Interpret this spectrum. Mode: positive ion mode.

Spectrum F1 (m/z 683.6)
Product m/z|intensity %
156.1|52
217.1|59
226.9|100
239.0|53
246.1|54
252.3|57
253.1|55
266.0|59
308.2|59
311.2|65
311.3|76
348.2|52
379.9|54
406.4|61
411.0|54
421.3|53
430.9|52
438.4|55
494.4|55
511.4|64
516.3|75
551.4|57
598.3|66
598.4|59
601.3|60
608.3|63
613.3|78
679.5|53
Best ion formula, uncertain: C42H84NO5+. What was isolated is the M+1 isotope of that ion. RT 11.0 min.

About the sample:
Sample origin: Cyanobacteria
Acquired on: maXis
Preparation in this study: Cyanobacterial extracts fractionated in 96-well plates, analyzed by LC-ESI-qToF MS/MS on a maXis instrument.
Method: LC-ESI-qToF MS/MS, maXis
Data set: Cyanobacteria
